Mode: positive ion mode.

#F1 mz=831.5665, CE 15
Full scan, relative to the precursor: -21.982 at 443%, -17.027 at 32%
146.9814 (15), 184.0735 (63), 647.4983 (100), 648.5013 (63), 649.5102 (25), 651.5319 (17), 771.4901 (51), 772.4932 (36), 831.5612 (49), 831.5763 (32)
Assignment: Probably PC 38:5, C46H82NO8P, as [M+Na]+. What was isolated is the M+1 isotope of that ion. RT 13.4 min.

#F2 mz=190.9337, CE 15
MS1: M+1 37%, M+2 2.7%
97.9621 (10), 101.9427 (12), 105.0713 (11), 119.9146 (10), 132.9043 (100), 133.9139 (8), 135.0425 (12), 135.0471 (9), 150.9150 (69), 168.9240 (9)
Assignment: Reads as inorganic or metal-containing ion. A better scan would help confirm this. RT 14.9 min.

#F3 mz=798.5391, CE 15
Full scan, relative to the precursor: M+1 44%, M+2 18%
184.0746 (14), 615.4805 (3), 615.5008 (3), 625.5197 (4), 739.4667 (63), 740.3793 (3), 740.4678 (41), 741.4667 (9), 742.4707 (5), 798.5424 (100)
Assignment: Probably PC 34:1, C42H82NO8P, as [M+K]+. This ion alone may not settle the call. RT 13.3 min.
Peak assignments: 615.5008 C39H67O5+; 739.4667 C39H73KO8P+ (loss of C3H9N); 798.5424 C42H82KNO8P+ (precursor)

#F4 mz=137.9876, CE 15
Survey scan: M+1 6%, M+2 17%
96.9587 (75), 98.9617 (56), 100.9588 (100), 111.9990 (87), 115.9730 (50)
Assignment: Reads as inorganic or metal-containing ion. RT 14.8 min.

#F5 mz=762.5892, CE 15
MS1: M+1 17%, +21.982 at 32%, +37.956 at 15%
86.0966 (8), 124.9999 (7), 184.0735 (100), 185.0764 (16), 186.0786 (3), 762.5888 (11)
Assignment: Probably PC 34:1, C42H82NO8P, as [M+H]+. What was isolated is the M+2 isotope of that ion. RT 12.3 min.

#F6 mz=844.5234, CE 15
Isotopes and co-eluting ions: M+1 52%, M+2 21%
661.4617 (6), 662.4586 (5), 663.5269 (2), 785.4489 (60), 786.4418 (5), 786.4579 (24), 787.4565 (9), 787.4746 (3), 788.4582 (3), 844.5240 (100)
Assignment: Composition C46H80KNO8P+; not identified further. This ion alone may not settle the call. RT 13.3 min.

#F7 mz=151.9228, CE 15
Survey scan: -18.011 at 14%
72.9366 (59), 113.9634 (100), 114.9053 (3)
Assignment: Reads as inorganic or metal-containing ion. A better scan would help confirm this. RT 13.9 min.

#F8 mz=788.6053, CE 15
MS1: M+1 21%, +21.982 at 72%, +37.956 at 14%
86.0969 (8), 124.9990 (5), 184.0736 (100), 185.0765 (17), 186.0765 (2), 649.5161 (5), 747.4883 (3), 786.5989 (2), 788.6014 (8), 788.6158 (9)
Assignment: Composition C44H85NO8P+; not identified further. What was isolated is the M+2 isotope of that ion. RT 13.2 min.

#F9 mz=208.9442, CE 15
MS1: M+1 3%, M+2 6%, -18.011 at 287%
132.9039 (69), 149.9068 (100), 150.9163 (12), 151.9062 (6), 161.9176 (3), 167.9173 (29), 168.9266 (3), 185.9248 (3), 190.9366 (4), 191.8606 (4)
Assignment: Reads as inorganic or metal-containing ion. RT 14.3 min.

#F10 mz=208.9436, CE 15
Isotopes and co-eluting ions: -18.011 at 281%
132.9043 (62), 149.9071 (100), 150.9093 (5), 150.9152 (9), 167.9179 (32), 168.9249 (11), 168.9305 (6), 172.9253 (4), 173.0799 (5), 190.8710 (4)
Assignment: Reads as inorganic or metal-containing ion. RT 14.8 min.

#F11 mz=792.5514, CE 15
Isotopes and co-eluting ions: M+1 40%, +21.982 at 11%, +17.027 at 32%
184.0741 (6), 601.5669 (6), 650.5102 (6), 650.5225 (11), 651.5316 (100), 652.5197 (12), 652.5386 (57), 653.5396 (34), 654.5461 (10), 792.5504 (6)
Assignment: Composition C45H79NO8P+; not identified further. RT 13.7 min.

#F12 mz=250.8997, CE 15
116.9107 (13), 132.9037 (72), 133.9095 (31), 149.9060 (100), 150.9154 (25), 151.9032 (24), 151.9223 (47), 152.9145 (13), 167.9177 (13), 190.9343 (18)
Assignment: Reads as inorganic or metal-containing ion. A better scan would help confirm this. RT 14.9 min.

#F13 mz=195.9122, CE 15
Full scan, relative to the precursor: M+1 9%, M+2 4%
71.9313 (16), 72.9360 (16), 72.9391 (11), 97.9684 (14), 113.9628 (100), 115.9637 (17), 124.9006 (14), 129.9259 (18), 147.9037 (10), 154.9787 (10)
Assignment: Reads as inorganic or metal-containing ion. A better scan would help confirm this. RT 13.8 min.

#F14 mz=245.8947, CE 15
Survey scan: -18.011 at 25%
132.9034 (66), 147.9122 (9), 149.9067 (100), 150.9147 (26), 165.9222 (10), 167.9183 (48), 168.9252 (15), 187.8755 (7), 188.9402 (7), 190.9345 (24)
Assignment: Reads as inorganic or metal-containing ion. RT 14.3 min.

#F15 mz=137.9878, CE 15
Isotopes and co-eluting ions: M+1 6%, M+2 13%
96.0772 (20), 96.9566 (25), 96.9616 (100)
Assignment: Reads as inorganic or metal-containing ion. A better scan would help confirm this. RT 14.7 min.

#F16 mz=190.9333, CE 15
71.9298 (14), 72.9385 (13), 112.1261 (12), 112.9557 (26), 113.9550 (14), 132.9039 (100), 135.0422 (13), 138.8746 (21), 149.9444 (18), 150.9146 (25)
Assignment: Reads as inorganic or metal-containing ion. A better scan would help confirm this. RT 13.8 min.

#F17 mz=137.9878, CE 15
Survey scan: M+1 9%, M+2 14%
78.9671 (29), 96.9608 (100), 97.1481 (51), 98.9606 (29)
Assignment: Reads as inorganic or metal-containing ion. A better scan would help confirm this. RT 14.6 min.

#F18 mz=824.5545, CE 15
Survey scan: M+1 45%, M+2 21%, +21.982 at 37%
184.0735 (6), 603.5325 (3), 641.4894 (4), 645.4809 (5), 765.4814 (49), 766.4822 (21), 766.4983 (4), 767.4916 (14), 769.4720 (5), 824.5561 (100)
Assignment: Tentatively the lipid PC 36:2 (C44H84NO8P, [M+K]+). This ion alone may not settle the call. RT 13.3 min.
Peak assignments: 765.4814 C41H75KO8P+ (loss of C3H9N); 824.5561 C44H84KNO8P+ (precursor)

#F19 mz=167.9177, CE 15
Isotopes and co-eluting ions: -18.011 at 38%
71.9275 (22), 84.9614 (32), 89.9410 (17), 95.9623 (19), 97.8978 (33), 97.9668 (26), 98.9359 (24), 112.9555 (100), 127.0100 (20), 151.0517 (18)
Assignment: Reads as inorganic or metal-containing ion. A better scan would help confirm this. RT 14.4 min.

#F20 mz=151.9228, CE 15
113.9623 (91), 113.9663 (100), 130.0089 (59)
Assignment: Reads as inorganic or metal-containing ion. A better scan would help confirm this. RT 14.7 min.

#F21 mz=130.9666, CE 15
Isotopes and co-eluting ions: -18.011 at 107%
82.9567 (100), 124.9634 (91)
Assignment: Reads as inorganic or metal-containing ion. A better scan would help confirm this. RT 14.1 min.

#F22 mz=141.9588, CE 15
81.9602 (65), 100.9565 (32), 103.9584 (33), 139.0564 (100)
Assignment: Reads as inorganic or metal-containing ion. A better scan would help confirm this. RT 13.8 min.

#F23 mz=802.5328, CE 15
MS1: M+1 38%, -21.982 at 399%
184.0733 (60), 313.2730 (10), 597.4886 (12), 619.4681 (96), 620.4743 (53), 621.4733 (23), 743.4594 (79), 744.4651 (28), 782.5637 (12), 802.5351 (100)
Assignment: Composition C44H78NNaO8P+; not identified further. RT 12.6 min.
Peak assignments: 313.2730 C19H37O3+; 802.5351 C44H78NNaO8P+ (precursor)

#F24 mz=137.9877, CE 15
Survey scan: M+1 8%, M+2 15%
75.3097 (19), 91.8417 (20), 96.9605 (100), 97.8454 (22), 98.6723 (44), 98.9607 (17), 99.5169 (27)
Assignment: Reads as inorganic or metal-containing ion. A better scan would help confirm this. RT 15.0 min.

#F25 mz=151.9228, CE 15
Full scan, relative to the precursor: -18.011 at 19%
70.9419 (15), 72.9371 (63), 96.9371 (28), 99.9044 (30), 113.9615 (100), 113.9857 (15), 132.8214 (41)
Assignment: Reads as inorganic or metal-containing ion. A better scan would help confirm this. RT 14.8 min.

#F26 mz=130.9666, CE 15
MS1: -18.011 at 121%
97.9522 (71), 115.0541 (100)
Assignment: Reads as inorganic or metal-containing ion. A better scan would help confirm this. RT 13.9 min.

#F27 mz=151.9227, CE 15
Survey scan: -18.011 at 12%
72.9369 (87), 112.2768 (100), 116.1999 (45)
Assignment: Reads as inorganic or metal-containing ion. A better scan would help confirm this. RT 15.0 min.

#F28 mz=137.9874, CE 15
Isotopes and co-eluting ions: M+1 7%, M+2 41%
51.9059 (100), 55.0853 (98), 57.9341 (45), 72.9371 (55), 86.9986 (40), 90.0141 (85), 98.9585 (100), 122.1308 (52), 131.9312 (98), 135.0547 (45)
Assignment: Reads as inorganic or metal-containing ion. A better scan would help confirm this. RT 13.7 min.

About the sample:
Instrument: Waters SYNAPT G2-S
